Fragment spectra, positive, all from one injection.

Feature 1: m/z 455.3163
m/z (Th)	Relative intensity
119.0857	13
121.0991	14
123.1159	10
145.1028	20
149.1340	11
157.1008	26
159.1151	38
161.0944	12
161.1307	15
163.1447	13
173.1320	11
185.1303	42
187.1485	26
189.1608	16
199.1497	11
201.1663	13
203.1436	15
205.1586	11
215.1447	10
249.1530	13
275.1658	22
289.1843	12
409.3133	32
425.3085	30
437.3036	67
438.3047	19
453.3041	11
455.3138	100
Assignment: Tentative composition C29H43O4+. This scan alone may not settle the call. Eluted at 332 s.

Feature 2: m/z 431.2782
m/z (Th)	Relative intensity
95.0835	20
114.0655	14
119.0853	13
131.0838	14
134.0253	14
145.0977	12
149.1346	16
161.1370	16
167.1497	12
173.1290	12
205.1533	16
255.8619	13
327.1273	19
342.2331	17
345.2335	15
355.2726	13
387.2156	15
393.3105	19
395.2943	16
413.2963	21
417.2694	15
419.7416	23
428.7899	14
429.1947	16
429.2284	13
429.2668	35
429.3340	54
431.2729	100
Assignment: Fragments with one fitting formula: 119.0853 C9H11+, 114.0655 C4H8N3O+. No confident formula. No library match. Eluted at 323 s.

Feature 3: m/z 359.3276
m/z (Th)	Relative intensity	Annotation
120.0826	3
121.0999	3
128.0685	5
143.0828	4
160.0222	3
175.1455	4
189.1656	3
192.0812	3
201.1110	3
205.1292	3
225.2224	3	C15H29O+ (loss of C5H14N2O2)
235.1507	4
248.1282	3
273.1876	6
276.2101	4
279.1949	3
306.2869	5
307.2846	3
324.2897	73	C20H38NO2+ (loss of H2O + NH3)
325.2935	14
338.6776	3
339.2999	3
341.3178	42	C20H41N2O2+ (loss of H2O)
342.2313	3
342.2743	4
342.3069	12
357.2849	4
359.3281	100	C20H43N2O3+ precursor
Assignment: Tentative composition C20H43N2O3+. Eluted at 314 s.

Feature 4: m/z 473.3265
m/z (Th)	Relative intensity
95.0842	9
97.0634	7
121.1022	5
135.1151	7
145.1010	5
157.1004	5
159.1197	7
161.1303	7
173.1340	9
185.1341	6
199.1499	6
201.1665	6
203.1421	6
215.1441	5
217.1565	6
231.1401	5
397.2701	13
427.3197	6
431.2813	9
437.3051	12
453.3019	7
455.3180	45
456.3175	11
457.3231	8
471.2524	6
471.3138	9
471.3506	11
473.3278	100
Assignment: Tentative composition C29H45O5+. This scan alone may not settle the call. Eluted at 323 s.

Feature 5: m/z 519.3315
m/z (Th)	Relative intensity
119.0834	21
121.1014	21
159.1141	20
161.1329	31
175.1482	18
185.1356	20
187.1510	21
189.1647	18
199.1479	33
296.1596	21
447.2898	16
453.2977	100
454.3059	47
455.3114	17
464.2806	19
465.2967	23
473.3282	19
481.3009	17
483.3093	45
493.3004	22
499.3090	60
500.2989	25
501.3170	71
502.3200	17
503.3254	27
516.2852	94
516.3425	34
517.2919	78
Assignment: Tentative composition C30H47O7+. This scan alone may not settle the call. Eluted at 315 s.

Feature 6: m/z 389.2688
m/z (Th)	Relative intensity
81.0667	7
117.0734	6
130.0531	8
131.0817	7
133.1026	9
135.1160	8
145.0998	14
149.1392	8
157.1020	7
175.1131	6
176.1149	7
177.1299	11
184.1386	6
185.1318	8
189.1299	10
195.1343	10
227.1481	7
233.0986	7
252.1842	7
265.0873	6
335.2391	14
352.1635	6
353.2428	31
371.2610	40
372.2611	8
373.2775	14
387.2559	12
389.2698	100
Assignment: Tentative composition C24H37O4+. Eluted at 332 s.

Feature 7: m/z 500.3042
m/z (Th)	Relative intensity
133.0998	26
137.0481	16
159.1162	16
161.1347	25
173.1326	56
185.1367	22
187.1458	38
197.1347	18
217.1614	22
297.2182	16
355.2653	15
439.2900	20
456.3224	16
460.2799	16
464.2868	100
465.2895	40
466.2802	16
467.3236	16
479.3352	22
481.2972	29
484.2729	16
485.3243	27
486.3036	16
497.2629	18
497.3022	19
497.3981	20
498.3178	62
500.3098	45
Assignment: Tentative composition C26H46NO6S+. Eluted at 322 s.

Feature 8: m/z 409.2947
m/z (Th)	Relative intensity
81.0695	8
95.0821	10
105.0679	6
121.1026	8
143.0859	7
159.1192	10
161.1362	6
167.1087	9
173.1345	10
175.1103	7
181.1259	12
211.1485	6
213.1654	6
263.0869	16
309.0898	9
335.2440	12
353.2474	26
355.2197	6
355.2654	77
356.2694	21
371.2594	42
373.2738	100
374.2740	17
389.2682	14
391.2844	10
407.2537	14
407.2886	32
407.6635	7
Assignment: Ion C24H41O5+, likely [M+H]+ of C24H40O5; structure open. Eluted at 330 s.

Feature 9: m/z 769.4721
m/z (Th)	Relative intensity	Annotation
133.0498	21	C5H9O4+
133.0992	17
163.0623	15
189.1652	10
201.1685	10
203.1789	13	C15H23+
207.1788	22
217.1969	14
219.1734	12	C15H23O+
233.1950	9
249.1069	9
259.0847	13
295.0994	9
381.3134	12
399.3211	14
410.3552	12	C29H46O+•
421.3453	38	C30H45O+
422.3474	22
439.3574	87	C30H47O2+
440.3591	54
441.3704	11
457.3702	100	C30H49O3+
458.3716	41
524.8120	9
553.3911	10
589.4022	10
607.4182	14	C35H59O8+ (loss of C6H10O5)
769.4680	17	C41H69O13+ precursor
Assignment: Tentative composition C41H69O13+. This scan alone may not settle the call. Eluted at 332 s.

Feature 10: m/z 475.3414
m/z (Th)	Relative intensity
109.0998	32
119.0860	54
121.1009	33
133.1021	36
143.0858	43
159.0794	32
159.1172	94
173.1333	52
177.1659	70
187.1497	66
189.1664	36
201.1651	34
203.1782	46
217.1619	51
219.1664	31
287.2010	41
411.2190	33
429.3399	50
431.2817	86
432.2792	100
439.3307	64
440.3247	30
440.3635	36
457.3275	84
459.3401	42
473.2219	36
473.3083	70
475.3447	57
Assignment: Tentative composition C29H47O5+. This scan alone may not settle the call. Eluted at 317 s.

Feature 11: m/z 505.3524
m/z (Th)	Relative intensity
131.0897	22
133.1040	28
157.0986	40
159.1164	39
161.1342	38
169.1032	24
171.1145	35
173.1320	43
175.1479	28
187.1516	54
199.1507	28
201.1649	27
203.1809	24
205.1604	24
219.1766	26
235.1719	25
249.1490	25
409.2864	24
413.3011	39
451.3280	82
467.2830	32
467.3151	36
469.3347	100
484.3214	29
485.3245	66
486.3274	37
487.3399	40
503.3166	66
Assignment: Tentative composition C30H49O6+. Eluted at 323 s.

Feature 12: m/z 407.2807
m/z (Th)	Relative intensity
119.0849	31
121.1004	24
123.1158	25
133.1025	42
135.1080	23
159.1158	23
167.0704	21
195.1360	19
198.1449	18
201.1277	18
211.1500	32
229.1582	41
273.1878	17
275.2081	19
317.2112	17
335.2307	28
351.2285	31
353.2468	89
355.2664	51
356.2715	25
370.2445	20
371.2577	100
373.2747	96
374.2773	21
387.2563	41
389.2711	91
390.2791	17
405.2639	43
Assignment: Ion formula C24H39O5+; adduct and structure open. Eluted at 328 s.

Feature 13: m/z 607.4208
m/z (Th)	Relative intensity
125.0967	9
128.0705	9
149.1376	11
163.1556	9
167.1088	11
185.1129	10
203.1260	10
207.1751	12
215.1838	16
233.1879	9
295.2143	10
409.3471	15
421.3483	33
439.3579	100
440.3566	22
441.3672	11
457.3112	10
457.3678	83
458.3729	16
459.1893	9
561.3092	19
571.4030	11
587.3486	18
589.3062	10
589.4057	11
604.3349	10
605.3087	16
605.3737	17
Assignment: Ion formula C35H59O8+; adduct and structure open. Eluted at 331 s.

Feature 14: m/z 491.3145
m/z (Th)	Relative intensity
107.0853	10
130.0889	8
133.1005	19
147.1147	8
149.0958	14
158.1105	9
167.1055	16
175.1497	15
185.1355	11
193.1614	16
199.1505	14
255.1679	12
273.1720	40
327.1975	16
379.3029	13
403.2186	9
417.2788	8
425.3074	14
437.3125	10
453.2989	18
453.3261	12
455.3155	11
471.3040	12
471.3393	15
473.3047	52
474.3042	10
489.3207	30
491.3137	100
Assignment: Tentative composition C30H44NaO4+. Eluted at 314 s.

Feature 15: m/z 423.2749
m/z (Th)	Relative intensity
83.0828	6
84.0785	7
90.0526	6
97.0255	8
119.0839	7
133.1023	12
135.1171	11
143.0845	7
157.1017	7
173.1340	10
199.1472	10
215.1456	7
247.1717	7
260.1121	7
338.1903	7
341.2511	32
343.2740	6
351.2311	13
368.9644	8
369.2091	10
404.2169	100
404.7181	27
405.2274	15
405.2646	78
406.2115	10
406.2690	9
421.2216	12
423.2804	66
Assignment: Losses from the precursor: H2O to 405.2646. Fragments with one fitting formula: 157.1017 C12H13+, 135.1171 C10H15+. No confident formula. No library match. Eluted at 330 s.

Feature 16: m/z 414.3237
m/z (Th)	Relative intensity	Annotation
95.0837	6
107.0888	6
110.0708	6
118.0854	100	C5H12NO2+
128.0651	6
147.1189	9
151.1123	10	C10H15O+
159.0987	5
159.1177	6	C12H15+
171.0015	6
185.1326	17	C14H17+
191.0682	7
205.0851	7	C12H13O3+
214.1704	5
243.7697	5
244.0977	7
247.1396	6
293.2133	8
304.1975	7
309.0589	7
316.2120	6	C16H30NO5+ (loss of C7H14)
351.0931	11
352.4284	6
371.1924	6
412.1758	10
412.2521	6
412.3185	10
414.3196	88	C23H44NO5+ precursor
Assignment: Tentative composition C23H44NO5+. This scan alone may not settle the call. Eluted at 328 s.
Possible structures for C23H43NO5 [M+H]+ (probability): 18-[[(1S)-1-carboxybutyl]amino]-18-oxooctadecanoic acid, CCCC(NC(=O)CCCCCCCCCCCCCCCCC(=O)O)C(=O)O 0.09 | CC(C)C(NC(=O)CCCCCCCCCCCCCCCCC(=O)O)C(=O)O (in silico) 0.03 | something else 0.88

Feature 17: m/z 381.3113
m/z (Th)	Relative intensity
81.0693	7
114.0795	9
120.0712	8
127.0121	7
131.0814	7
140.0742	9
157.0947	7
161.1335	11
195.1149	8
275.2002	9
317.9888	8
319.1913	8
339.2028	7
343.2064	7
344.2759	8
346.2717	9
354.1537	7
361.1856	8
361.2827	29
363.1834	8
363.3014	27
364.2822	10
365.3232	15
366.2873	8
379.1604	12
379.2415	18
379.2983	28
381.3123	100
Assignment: Tentative composition C22H41N2O3+. This scan alone may not settle the call. Eluted at 325 s.

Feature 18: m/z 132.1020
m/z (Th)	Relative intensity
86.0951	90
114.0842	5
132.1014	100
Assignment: Tentative composition C6H14NO2+. This scan alone may not settle the call. Eluted at 318 s.

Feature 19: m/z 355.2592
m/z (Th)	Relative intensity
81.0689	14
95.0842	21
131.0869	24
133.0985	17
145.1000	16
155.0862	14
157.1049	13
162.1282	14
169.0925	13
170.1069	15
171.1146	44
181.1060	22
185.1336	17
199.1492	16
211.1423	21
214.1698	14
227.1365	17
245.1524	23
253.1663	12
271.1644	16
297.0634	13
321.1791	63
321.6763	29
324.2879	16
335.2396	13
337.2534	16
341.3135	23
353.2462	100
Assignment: Fragments with one fitting formula: 162.1282 C11H16N+, 155.0862 C12H11+. No confident formula. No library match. Eluted at 313 s.

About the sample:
Source: Mus musculus
MS platform: maXis
Preparation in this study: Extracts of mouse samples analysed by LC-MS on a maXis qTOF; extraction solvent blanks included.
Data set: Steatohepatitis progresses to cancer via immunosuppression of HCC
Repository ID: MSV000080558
